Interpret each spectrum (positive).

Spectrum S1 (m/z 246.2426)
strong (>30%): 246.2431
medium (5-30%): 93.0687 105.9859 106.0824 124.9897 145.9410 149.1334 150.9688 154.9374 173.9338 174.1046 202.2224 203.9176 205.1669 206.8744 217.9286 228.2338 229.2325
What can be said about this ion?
Tentative composition C14H32NO2+. Elutes at 275 s.

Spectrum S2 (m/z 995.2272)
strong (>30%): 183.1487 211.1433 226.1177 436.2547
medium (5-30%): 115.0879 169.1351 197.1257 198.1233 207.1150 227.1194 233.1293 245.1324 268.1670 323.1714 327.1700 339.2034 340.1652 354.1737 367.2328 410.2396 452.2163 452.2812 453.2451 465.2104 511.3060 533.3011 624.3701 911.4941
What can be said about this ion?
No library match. No formula scored well. Elutes at 318 s.

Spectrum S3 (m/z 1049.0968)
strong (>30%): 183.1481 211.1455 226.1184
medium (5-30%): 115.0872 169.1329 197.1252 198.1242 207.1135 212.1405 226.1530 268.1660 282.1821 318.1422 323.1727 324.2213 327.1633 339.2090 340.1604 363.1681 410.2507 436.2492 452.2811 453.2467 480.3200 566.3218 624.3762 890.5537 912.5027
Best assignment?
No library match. No formula scored well. Small ions: 115.0872 C5H11N2O+. Elutes at 324 s.

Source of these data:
Organism or sample type: Homo sapiens
MS platform: maXis
Sample metadata: material: breast milk; method: positive ESI, C18 RP-UPLC, maXis Impact, 5 uL injection; clinical group: healthy; extract: methanol-water (4:1)
Tags: breast milk, GNPS, SEED CMI
Repository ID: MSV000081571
